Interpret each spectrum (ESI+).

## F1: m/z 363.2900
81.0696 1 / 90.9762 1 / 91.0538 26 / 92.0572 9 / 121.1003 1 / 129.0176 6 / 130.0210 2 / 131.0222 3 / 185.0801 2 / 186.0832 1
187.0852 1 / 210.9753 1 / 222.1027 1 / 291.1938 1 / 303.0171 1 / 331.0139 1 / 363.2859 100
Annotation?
Fragments with one fitting formula: 129.0176 C5H5O4+, 91.0538 C7H7+. Possible markers: 91.0538 (benzyl or tropylium). Eluted at 10.5 min.

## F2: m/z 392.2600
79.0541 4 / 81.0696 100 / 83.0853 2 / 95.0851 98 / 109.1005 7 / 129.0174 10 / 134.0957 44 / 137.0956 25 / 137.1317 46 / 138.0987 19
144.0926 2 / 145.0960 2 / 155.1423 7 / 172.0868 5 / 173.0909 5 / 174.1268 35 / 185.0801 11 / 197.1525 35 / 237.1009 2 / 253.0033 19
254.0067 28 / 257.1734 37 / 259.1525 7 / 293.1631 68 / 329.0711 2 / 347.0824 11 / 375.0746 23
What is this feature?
Fragments with one fitting formula: 174.1268 C12H16N+, 173.0909 C7H13N2O3+, 155.1423 C10H19O+, 137.1317 C10H17+, 137.0956 C9H13O+, 134.0957 C9H12N+, 109.1005 C8H13+, 95.0851 C7H11+, 81.0696 C6H9+. Eluted at 10.5 min.

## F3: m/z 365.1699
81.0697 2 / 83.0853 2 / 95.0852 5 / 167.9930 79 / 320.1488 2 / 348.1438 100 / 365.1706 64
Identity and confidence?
Ranked ion formulas (unconfirmed): C19H29N2OS2+, score 0.89. If right, neutral C19H28N2OS2, [M+H]+. Assuming C19H29N2OS2+: fragment formulas: 348.1438 C19H26NOS2+, 167.9930 C7H6NS2+, 95.0852 C7H11+. Mass differences fit NH3 to 348.1438. Eluted at 10.7 min.

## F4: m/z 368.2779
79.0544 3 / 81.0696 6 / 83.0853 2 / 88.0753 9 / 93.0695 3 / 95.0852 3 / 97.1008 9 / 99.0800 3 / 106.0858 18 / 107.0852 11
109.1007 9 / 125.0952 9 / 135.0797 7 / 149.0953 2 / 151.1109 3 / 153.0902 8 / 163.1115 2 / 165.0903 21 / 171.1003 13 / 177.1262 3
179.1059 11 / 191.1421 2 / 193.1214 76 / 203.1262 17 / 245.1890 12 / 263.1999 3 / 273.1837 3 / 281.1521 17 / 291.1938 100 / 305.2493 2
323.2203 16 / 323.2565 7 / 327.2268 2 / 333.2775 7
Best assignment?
C21H38NO4+; most likely C21H34O4 as [M+NH4]+. No structure assigned. Eluted at 10.8 min.
Peak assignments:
- m/z 81.0696 C6H9+
- m/z 97.1008 C7H13+
- m/z 107.0852 C8H11+
- m/z 109.1007 C8H13+
- m/z 125.0952 C8H13O+
- m/z 135.0797 C9H11O+
- m/z 153.0902 C9H13O2+
- m/z 165.0903 C10H13O2+
- m/z 171.1003 C9H15O3+
- m/z 179.1059 C11H15O2+
- m/z 193.1214 C12H17O2+
- m/z 203.1262 C10H19O4+
- m/z 291.1938 C18H27O3+
- m/z 323.2203 C19H31O4+
- m/z 323.2565 C20H35O3+

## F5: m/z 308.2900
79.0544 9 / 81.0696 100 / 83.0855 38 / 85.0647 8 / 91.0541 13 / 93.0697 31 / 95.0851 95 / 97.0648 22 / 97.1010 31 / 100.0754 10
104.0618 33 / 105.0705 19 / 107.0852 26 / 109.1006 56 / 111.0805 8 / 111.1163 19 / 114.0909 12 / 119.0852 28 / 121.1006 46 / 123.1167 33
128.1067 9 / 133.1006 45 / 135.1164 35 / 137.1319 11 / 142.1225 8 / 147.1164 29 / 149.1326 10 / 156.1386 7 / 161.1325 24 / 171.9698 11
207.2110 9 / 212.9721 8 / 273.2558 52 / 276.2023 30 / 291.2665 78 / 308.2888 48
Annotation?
Fragments with one fitting formula: 107.0852 C8H11+, 100.0754 C5H10NO+, 97.1010 C7H13+, 97.0648 C6H9O+, 95.0851 C7H11+, 93.0697 C7H9+, 91.0541 C7H7+, 85.0647 C5H9O+, 83.0855 C6H11+, 81.0696 C6H9+, 79.0544 C6H7+. Eluted at 10.8 min.

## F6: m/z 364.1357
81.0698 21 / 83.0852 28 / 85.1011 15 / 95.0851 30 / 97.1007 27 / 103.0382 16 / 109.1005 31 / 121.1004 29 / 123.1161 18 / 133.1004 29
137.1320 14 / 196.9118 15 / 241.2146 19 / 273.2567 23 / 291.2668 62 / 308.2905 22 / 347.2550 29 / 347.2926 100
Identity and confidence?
Fragments with one fitting formula: 137.1320 C10H17+, 133.1004 C10H13+, 123.1161 C9H15+, 121.1004 C9H13+, 109.1005 C8H13+, 103.0382 C4H7O3+, 97.1007 C7H13+, 95.0851 C7H11+, 85.1011 C6H13+, 83.0852 C6H11+, 81.0698 C6H9+. Eluted at 10.8 min.

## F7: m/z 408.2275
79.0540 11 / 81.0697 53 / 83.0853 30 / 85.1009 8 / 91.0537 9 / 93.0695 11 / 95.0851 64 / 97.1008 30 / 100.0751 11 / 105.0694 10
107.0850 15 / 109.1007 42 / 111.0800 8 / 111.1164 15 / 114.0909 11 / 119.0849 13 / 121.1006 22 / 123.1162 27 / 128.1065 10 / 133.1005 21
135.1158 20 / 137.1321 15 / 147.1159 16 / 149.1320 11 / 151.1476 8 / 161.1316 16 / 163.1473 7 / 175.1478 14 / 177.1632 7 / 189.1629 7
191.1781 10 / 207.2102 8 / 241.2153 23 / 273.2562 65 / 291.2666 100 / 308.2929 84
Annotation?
Fragments with one fitting formula: 163.1473 C12H19+, 161.1316 C12H17+, 151.1476 C11H19+, 149.1320 C11H17+, 147.1159 C11H15+, 137.1321 C10H17+, 135.1158 C10H15+, 133.1005 C10H13+, 128.1065 C7H14NO+, 123.1162 C9H15+, 121.1006 C9H13+, 119.0849 C9H11+, 114.0909 C6H12NO+, 111.1164 C8H15+, 111.0800 C7H11O+, 109.1007 C8H13+, 107.0850 C8H11+, 105.0694 C8H9+, 100.0751 C5H10NO+, 97.1008 C7H13+, 95.0851 C7H11+, 93.0695 C7H9+, 91.0537 C7H7+, 85.1009 C6H13+, 83.0853 C6H11+, 81.0697 C6H9+, 79.0540 C6H7+. Eluted at 10.8 min.

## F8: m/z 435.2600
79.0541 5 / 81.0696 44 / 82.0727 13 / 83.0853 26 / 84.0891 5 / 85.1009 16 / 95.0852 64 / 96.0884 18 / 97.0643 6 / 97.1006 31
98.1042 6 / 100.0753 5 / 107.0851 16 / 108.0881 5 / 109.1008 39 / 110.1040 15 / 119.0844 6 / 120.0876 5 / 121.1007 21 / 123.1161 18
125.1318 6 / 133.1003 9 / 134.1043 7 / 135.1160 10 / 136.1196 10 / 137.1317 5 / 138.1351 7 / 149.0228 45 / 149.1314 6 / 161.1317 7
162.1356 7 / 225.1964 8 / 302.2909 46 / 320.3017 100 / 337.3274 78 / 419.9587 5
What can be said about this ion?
Fragments with one fitting formula: 161.1317 C12H17+, 149.1314 C11H17+, 137.1317 C10H17+, 135.1160 C10H15+, 133.1003 C10H13+, 125.1318 C9H17+, 123.1161 C9H15+, 121.1007 C9H13+, 119.0844 C9H11+, 109.1008 C8H13+, 107.0851 C8H11+, 100.0753 C5H10NO+, 97.1006 C7H13+, 97.0643 C6H9O+, 95.0852 C7H11+, 85.1009 C6H13+, 83.0853 C6H11+, 81.0696 C6H9+, 79.0541 C6H7+. Eluted at 11.2 min.

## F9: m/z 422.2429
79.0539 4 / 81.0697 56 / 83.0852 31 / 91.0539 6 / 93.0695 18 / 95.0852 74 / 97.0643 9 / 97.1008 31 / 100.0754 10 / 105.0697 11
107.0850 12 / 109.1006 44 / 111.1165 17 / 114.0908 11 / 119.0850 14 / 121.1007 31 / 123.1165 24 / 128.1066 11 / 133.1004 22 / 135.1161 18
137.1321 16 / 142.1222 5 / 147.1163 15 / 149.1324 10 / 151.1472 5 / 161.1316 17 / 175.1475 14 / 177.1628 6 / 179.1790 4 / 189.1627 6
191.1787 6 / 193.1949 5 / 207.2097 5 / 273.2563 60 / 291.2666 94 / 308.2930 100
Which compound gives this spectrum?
Fragments with one fitting formula: 161.1316 C12H17+, 149.1324 C11H17+, 147.1163 C11H15+, 137.1321 C10H17+, 135.1161 C10H15+, 133.1004 C10H13+, 128.1066 C7H14NO+, 123.1165 C9H15+, 121.1007 C9H13+, 119.0850 C9H11+, 114.0908 C6H12NO+, 111.1165 C8H15+, 109.1006 C8H13+, 107.0850 C8H11+, 105.0697 C8H9+, 100.0754 C5H10NO+, 97.1008 C7H13+, 97.0643 C6H9O+, 95.0852 C7H11+, 93.0695 C7H9+, 91.0539 C7H7+, 83.0852 C6H11+, 81.0697 C6H9+. Eluted at 11.4 min.

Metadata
Source given for the study: environmental samples
Mass spectrometer: Q Exactive
Material: soil dissolved organic matter
Setting: Amazon rain-forest soil
Extract: solid phase extraction (PPL), methanol
Method: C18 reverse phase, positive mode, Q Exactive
Project: Soil DOM
